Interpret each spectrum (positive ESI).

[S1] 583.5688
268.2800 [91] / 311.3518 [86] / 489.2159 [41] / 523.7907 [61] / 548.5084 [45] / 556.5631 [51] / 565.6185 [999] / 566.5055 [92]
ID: Composition C37H75O4+; not identified further. A better scan would help confirm this. Some main peaks are unassigned, so the spectrum may be mixed. Retention time: 1515 s.

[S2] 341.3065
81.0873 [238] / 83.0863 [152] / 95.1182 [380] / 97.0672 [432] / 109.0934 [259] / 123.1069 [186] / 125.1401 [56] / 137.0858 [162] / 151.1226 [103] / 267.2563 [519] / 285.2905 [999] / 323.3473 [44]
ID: Best ion formula, uncertain: C21H41O3+. A better scan would help confirm this. Some main peaks are unassigned, so the spectrum may be mixed. Retention time: 1515 s.

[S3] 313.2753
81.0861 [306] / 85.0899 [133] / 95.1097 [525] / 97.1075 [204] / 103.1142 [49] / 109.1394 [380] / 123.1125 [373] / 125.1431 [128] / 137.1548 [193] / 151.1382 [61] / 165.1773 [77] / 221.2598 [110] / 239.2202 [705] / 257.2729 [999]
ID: Best ion formula, uncertain: C19H37O3+. A better scan would help confirm this. Some main peaks are unassigned, so the spectrum may be mixed. Retention time: 1516 s.

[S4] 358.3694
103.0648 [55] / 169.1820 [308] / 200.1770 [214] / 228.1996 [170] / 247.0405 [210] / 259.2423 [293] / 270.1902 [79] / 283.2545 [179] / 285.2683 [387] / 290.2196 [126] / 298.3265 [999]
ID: Best ion formula, uncertain: C22H48NO2+. Some main peaks are unassigned, so the spectrum may be mixed. Retention time: 1519 s.

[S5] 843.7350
184.0302 [999] C8H9O3P+• / 825.7129 [219]
ID: Likely the lipid SM 44:1;O2 (C49H99N2O6P, [M+H]+). A better scan would help confirm this. Retention time: 1519 s.

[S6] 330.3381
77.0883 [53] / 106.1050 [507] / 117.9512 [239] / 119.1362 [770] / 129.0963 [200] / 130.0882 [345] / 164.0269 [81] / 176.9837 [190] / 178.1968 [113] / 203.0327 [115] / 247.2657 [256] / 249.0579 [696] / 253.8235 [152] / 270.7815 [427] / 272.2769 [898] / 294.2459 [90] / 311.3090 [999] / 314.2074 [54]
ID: Best ion formula, uncertain: C20H44NO2+. Some main peaks are unassigned, so the spectrum may be mixed. Retention time: 1521 s.

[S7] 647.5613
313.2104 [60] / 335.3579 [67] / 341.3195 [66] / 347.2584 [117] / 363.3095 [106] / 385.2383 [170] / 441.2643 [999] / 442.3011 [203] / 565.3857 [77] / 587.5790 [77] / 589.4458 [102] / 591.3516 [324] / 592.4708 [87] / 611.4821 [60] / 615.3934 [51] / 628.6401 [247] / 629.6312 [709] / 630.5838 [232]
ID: Best ion formula, uncertain: C39H76NaO5+. Another ion of the same compound would help confirm this. Retention time: 1522 s.

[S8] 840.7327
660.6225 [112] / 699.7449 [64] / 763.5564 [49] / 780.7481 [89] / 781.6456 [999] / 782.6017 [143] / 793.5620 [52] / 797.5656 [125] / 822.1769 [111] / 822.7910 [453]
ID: Best ion formula, uncertain: C50H98NO8+. Retention time: 1524 s.

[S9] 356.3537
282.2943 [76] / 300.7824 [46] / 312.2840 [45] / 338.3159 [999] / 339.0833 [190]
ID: Composition C22H46NO2+; not identified further. Retention time: 1525 s.

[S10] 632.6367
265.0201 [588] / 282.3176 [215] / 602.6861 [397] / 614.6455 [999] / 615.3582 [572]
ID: Composition C42H82NO2+; not identified further. A better scan would help confirm this. Some main peaks are unassigned, so the spectrum may be mixed. Retention time: 1526 s.

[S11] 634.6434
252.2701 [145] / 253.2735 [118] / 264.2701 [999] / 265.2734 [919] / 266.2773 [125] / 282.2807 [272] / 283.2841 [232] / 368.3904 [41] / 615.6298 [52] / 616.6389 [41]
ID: Likely inorganic or metal-containing ion. A better scan would help confirm this. Retention time: 1528 s.

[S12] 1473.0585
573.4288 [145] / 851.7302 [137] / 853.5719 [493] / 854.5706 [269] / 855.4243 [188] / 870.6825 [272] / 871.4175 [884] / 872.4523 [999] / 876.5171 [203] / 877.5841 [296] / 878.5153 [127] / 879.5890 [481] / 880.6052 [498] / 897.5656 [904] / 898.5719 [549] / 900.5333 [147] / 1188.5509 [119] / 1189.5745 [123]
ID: Best ion formula, uncertain: C81H152NO17P2+. A better scan would help confirm this. Some main peaks are unassigned, so the spectrum may be mixed. Retention time: 1535 s.

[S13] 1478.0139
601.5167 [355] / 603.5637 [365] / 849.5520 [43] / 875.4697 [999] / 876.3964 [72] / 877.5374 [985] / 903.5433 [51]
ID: Best ion formula, uncertain: C81H148NaO17P2+. A better scan would help confirm this. Some main peaks are unassigned, so the spectrum may be mixed. Retention time: 1537 s.

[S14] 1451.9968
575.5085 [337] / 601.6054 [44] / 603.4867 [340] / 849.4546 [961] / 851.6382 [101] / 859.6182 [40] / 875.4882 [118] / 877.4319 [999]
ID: Best ion formula, uncertain: C79H146NaO17P2+. A better scan would help confirm this. Some main peaks are unassigned, so the spectrum may be mixed. Retention time: 1539 s.

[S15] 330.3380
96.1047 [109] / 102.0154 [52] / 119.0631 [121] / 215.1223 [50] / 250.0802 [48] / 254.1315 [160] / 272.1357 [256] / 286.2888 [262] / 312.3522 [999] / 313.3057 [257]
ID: Composition C20H44NO2+; not identified further. Some main peaks are unassigned, so the spectrum may be mixed. Retention time: 1541 s.

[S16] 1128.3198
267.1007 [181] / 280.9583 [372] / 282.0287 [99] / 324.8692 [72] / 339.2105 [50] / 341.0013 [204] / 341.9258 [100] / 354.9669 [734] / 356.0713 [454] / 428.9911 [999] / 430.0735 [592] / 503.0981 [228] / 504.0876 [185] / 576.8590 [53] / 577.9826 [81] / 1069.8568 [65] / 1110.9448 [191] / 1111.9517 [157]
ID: Likely siloxane background ion. A better scan would help confirm this. Retention time: 1542 s.

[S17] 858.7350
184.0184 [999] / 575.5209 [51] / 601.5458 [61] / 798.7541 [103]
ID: Best ion formula, uncertain: C50H101NO7P+. A better scan would help confirm this. Some main peaks are unassigned, so the spectrum may be mixed. Retention time: 1547 s.

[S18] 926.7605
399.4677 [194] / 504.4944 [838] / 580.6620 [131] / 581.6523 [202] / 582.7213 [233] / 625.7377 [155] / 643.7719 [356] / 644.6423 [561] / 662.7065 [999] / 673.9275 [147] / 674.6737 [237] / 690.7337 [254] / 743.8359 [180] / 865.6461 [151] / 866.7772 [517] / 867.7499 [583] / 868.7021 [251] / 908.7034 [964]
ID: Best ion formula, uncertain: C54H105NO8P+. Another ion of the same compound would help confirm this. Retention time: 1552 s.

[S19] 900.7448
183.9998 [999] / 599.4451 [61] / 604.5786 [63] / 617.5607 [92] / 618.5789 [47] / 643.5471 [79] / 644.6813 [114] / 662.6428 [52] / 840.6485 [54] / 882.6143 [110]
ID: Best ion formula, uncertain: C52H103NO8P+. A better scan would help confirm this. Retention time: 1552 s.

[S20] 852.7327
553.4108 [232] C32H57O7+ / 577.5113 [999] C36H67NO4+• / 578.5554 [81] C37H72NO3+ / 579.4606 [426] / 835.5979 [45]
ID: Composition C51H98NO8+; not identified further. Class: Glycerolipids. A better scan would help confirm this. Retention time: 1554 s.

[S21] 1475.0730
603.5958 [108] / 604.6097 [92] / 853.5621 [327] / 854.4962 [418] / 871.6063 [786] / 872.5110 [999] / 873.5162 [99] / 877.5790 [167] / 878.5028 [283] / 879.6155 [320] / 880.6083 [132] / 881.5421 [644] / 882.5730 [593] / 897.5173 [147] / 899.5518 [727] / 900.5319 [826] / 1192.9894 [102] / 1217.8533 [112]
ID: Best ion formula, uncertain: C81H154NO17P2+. Some main peaks are unassigned, so the spectrum may be mixed. Retention time: 1554 s.

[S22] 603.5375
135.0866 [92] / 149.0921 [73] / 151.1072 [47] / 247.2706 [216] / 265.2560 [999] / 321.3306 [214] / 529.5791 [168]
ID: Best ion formula, uncertain: C39H71O4+. Some main peaks are unassigned, so the spectrum may be mixed. Retention time: 1555 s.

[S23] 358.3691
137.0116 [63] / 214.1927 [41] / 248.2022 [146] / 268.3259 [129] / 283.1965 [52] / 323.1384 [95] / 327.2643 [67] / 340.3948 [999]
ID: Best ion formula, uncertain: C22H48NO2+. Retention time: 1555 s.

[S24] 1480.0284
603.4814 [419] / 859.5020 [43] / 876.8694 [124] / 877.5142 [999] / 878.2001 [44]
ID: Best ion formula, uncertain: C81H150NaO17P2+. A better scan would help confirm this. Some main peaks are unassigned, so the spectrum may be mixed. Retention time: 1556 s.

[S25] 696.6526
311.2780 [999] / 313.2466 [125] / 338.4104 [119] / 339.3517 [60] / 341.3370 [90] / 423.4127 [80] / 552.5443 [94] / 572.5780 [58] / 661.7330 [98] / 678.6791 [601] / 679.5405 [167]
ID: Best ion formula, uncertain: C43H86NO5+. Some main peaks are unassigned, so the spectrum may be mixed. Retention time: 1557 s.

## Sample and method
Sample origin: Homo sapiens
MS platform: LTQ Orbitrap Velos
Preparation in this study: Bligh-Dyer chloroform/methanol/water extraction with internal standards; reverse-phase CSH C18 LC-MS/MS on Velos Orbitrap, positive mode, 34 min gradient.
Treatment: viral protein NSP7 plasmid
Strain: HEK293T
Time: 48 h
Material: cells
Data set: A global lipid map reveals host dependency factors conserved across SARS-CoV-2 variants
